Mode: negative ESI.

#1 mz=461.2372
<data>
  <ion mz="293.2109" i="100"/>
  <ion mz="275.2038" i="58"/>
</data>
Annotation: Best ion formula, uncertain: C22H37O10-. A better scan would help confirm this. It comes off at 360 s. Energy setting: 30.
Assigned peaks: 293.2109 C18H29O3-

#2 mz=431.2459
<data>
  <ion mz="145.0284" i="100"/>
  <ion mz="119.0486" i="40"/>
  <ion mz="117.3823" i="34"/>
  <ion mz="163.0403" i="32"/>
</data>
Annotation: The ion is C25H35O6-. A better scan would help confirm this. It comes off at 344 s. Energy setting: 30.
Assigned peaks: 145.0284 C9H5O2-; 163.0403 C9H7O3-

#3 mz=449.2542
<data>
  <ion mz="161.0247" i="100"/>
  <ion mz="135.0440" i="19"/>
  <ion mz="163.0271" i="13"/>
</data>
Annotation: Best ion formula, uncertain: C25H37O7-. A better scan would help confirm this. It comes off at 327 s. Energy setting: 30.
Assigned peaks: 135.0440 C8H7O2-; 161.0247 C9H5O3-

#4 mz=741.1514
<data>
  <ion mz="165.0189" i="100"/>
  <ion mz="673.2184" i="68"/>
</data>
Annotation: Tentatively O=C(O)c1ccc(C(=O)OCCOC(=O)c2ccc(C(=O)OCCOC(=O)c3ccc(C(=O)OCCOC(=O)c4ccc(C(=O)O)cc4)cc3)cc2)cc1 (C38H30O16, [M-H]-). A better scan would help confirm this. It comes off at 361 s. Energy setting: 30.
Assigned peaks: 165.0189 C8H5O4-
Candidates for C38H30O16 [M-H]-, with the chance of each: O=C(O)c1ccc(C(=O)OCCOC(=O)c2ccc(C(=O)OCCOC(=O)c3ccc(C(=O)OCCOC(=O)c4ccc(C(=O)O)cc4)cc3)cc2)cc1: 0.51; none of these: 0.49

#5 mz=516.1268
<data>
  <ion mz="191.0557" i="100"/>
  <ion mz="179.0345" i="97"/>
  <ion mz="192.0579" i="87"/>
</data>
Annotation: Tentatively 3,4-di-O-caffeoylquinic acid, O=C(C=Cc1ccc(O)c(O)c1)OC1CC(O)(C(=O)O)CC(O)C1OC(=O)C=Cc1ccc(O)c(O)c1 (C25H24O12, [M-H]-). Likely class: Organooxygen compounds. The selected precursor is its M+1 isotope peak. It comes off at 367 s. Energy setting: 30.

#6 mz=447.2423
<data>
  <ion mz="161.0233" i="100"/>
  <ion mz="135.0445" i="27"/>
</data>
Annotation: Ion C25H35O7-, likely [M-H]- of C25H36O7; structure open. A better scan would help confirm this. The spectrum may be mixed. It comes off at 336 s. Energy setting: 30.
Assigned peaks: 135.0445 C8H7O2-; 161.0233 C9H5O3-

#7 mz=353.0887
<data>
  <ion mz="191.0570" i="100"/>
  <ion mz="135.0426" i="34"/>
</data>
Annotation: The ion is C16H17O9-. A better scan would help confirm this. It comes off at 340 s. Energy setting: 30.

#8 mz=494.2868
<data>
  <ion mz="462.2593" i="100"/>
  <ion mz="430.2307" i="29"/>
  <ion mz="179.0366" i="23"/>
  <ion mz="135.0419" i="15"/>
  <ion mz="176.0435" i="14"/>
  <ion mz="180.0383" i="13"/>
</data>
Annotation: Best ion formula, uncertain: C27H41O8-. The selected precursor is its M+1 isotope peak. It comes off at 361 s. Energy setting: 30.

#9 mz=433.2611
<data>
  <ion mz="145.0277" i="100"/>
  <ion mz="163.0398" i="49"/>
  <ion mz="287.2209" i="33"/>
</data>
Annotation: The ion is C25H37O6-. A better scan would help confirm this. Much of the strong signal is not assigned to this ion. It comes off at 347 s. Energy setting: 30.

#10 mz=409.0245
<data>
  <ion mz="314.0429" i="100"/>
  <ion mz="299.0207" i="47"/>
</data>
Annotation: Ion C17H13O10S-, likely [M-H]- of C17H14O10S; structure open. Likely class: Flavonoids. It comes off at 333 s. Energy setting: 30.
Assigned peaks: 314.0429 C16H10O7-•

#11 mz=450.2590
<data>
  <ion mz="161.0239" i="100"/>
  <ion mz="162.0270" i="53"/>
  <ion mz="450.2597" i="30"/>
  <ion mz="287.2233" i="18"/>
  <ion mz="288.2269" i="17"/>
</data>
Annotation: Ion C25H37O7-, likely [M-H]- of C25H38O7; structure open. The selected precursor is its M+1 isotope peak. It comes off at 330 s. Energy setting: 30.

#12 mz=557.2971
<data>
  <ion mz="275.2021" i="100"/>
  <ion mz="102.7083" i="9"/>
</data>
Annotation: Best ion formula, uncertain: C28H45O11-. This ion alone may not settle the call. It comes off at 369 s. Energy setting: 30.
Assigned peaks: 275.2021 C18H27O2-

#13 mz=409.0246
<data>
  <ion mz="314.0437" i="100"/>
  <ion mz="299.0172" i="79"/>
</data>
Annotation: Ion C17H13O10S-, likely [M-H]- of C17H14O10S; structure open. Likely class: Flavonoids. It comes off at 364 s. Energy setting: 30.
Assigned peaks: 314.0437 C16H10O7-•

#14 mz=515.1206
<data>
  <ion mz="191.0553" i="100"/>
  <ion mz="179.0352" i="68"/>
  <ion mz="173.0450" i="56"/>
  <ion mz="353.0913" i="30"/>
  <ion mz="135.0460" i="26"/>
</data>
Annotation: Likely 3,4-di-O-caffeoylquinic acid, O=C(C=Cc1ccc(O)c(O)c1)OC1CC(O)(C(=O)O)CC(O)C1OC(=O)C=Cc1ccc(O)c(O)c1 (C25H24O12, [M-H]-). Likely class: Organooxygen compounds. It comes off at 368 s. Energy setting: 30.
Assigned peaks: 173.0450 C7H9O5-; 179.0352 C9H7O4- caffeate; 191.0553 C7H11O6- quinate
Candidates for C25H24O12 [M-H]-, with the chance of each: 3,4-di-O-caffeoylquinic acid, O=C(C=Cc1ccc(O)c(O)c1)OC1CC(O)(C(=O)O)CC(O)C1OC(=O)C=Cc1ccc(O)c(O)c1: 0.70; Isochlorogenic acid A, O=C(C=Cc1ccc(O)c(O)c1)OC1CC(O)(C(=O)O)CC(OC(=O)C=Cc2ccc(O)c(O)c2)C1O: 0.05; none of these: 0.25

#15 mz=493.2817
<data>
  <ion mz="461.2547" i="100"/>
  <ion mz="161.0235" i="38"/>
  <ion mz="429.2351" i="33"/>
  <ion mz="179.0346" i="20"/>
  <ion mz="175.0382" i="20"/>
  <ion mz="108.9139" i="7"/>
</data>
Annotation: Ion C27H41O8-, likely [M-H]- of C27H42O8; structure open. It comes off at 360 s. Energy setting: 30.
Assigned peaks: 161.0235 C9H5O3-; 179.0346 C9H7O4-; 461.2547 C26H37O7- (CH4O lost)

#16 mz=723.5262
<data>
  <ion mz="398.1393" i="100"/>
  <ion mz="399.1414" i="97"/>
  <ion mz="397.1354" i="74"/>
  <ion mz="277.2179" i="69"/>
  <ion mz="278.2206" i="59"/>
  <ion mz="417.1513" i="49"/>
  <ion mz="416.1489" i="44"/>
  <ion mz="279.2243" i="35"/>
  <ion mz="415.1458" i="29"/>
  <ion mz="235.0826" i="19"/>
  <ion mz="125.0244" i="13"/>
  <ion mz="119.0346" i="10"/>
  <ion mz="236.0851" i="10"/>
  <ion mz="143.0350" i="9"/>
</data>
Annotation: By mass alone: 125.0244 C6H5O3-. No formula scored well. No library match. The spectrum may be mixed. It comes off at 374 s. Energy setting: 30.

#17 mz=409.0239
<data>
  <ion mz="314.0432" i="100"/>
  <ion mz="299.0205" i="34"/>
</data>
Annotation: Ion C17H13O10S-, likely [M-H]- of C17H14O10S; structure open. Likely class: Flavonoids. It comes off at 353 s. Energy setting: 30.
Assigned peaks: 314.0432 C16H10O7-•

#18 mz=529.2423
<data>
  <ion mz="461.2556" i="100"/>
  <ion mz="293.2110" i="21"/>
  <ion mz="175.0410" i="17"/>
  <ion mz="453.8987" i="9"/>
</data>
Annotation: Best ion formula, uncertain: C27H38NaO9-. This ion alone may not settle the call. It comes off at 363 s. Energy setting: 30.
Assigned peaks: 461.2556 C26H37O7- (CHNaO2 lost)

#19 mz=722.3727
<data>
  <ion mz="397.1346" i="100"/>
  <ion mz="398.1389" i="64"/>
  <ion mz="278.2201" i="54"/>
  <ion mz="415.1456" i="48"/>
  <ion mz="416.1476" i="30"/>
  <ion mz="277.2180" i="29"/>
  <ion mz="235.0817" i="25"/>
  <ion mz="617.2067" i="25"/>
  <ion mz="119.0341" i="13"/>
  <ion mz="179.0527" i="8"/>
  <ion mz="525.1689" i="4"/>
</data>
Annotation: Best ion formula, uncertain: C45H48N5O4-. A better scan would help confirm this. It comes off at 369 s. Energy setting: 30.
Assigned peaks: 119.0341 C4H7O4-; 277.2180 C18H29O2-; 278.2201 C11H28N5O3-; 397.1346 C28H17N2O-; 415.1456 C28H19N2O2-; 416.1476 C23H20N4O4-•

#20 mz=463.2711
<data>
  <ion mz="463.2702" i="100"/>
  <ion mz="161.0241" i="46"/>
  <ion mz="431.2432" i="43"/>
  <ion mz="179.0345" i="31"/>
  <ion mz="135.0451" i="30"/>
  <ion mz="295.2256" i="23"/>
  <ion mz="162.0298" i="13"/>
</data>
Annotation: Best ion formula, uncertain: C26H39O7-. A better scan would help confirm this. It comes off at 362 s. Energy setting: 30.
Assigned peaks: 135.0451 C8H7O2-; 161.0241 C9H5O3-; 179.0345 C9H7O4-; 431.2432 C25H35O6- (CH4O lost); 463.2702 C26H39O7- precursor

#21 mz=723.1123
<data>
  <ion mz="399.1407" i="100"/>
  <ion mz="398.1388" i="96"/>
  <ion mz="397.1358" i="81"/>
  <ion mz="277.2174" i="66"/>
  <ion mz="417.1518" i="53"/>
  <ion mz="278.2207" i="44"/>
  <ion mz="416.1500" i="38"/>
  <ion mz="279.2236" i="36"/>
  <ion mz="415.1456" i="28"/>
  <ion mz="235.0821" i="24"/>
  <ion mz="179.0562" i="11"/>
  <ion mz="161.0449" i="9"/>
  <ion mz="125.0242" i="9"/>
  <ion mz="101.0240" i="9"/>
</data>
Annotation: By mass alone: 101.0240 C4H5O3-. No formula scored well. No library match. The spectrum may be mixed. It comes off at 373 s. Energy setting: 30.

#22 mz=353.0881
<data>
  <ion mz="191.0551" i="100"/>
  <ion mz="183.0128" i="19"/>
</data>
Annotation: Likely Chlorogenic Acid, O=C(C=Cc1ccc(O)c(O)c1)OC1CC(O)(C(=O)O)CC(O)C1O (C16H18O9, [M-H]-). It comes off at 350 s. Energy setting: 30.
Assigned peaks: 191.0551 C7H11O6- quinate
Candidates for C16H18O9 [M-H]-, with the chance of each: Chlorogenic Acid, O=C(C=Cc1ccc(O)c(O)c1)OC1CC(O)(C(=O)O)CC(O)C1O: 0.77; none of these: 0.23

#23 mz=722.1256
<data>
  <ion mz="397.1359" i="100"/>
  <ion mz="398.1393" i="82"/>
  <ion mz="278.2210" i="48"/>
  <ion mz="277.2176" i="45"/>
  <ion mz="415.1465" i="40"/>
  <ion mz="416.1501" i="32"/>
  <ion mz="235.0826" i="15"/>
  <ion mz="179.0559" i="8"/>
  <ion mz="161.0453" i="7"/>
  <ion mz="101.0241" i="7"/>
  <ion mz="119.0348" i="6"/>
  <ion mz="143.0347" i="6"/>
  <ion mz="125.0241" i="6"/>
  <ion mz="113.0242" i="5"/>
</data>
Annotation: By mass alone: 113.0242 C5H5O3-, 101.0241 C4H5O3-. No formula scored well. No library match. The spectrum may be mixed. It comes off at 374 s. Energy setting: 30.

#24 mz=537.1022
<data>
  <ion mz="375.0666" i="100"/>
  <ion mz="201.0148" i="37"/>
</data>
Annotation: The ion is C25H22NaO12-. This ion alone may not settle the call. It comes off at 341 s. Energy setting: 30.

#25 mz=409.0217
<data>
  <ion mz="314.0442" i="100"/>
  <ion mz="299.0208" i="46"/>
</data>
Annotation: Ion C17H13O10S-, likely [M-H]- of C17H14O10S; structure open. Likely class: Flavonoids. It comes off at 340 s. Energy setting: 30.
Assigned peaks: 314.0442 C16H10O7-•

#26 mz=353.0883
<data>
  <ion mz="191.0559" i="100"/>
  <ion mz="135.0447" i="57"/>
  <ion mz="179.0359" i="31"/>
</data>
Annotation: Likely Chlorogenic Acid, O=C(C=Cc1ccc(O)c(O)c1)OC1CC(O)(C(=O)O)CC(O)C1O (C16H18O9, [M-H]-). Likely class: Cinnamic acids and derivatives. It comes off at 328 s. Energy setting: 30.
Assigned peaks: 135.0447 C8H7O2- (*C=Cc1ccc(O)c(O)c1); 191.0559 C7H11O6- quinate
Candidates for C16H18O9 [M-H]-, with the chance of each: Chlorogenic Acid, O=C(C=Cc1ccc(O)c(O)c1)OC1CC(O)(C(=O)O)CC(O)C1O: 0.86; Cryptochlorogenic acid, O=C(C=Cc1ccc(O)c(O)c1)OC1C(O)CC(O)(C(=O)O)CC1O: 0.04; none of these: 0.10

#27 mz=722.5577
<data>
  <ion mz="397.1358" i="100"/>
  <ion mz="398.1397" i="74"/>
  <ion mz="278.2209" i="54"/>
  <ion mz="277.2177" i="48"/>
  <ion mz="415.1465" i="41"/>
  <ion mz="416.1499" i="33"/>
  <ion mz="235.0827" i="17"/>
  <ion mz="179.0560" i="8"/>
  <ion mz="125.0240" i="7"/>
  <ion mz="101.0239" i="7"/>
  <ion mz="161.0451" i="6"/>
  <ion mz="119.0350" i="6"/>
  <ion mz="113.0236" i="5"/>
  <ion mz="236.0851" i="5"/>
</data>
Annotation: Reads as multiply charged ion. This ion alone may not settle the call. The spectrum may be mixed. It comes off at 373 s. Energy setting: 30.

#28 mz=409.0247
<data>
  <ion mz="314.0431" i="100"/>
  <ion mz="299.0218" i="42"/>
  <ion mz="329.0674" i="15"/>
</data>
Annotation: Ion C17H13O10S-, likely [M-H]- of C17H14O10S; structure open. Likely class: Flavonoids. It comes off at 343 s. Energy setting: 30.
Assigned peaks: 314.0431 C16H10O7-•; 329.0674 C17H13O7- (SO3 lost)

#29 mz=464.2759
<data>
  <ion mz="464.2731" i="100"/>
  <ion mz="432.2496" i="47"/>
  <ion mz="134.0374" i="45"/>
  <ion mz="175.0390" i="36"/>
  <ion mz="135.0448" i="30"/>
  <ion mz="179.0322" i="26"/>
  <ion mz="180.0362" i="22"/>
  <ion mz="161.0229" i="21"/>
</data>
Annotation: Best ion formula, uncertain: C26H39O7-. The selected precursor is its M+1 isotope peak. It comes off at 366 s. Energy setting: 30.

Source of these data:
Sample origin: Ipomoea batatas
MS platform: Shimadzu LCMS-9030
Method: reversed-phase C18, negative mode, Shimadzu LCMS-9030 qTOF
Extract: 80% methanol
Strain: Bellevue
Material: leaves
Sample: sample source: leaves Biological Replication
Data set: Metabolomic profiles of sweet potato (Ipomoea batatas) cultivars: Insights into biochemical differences
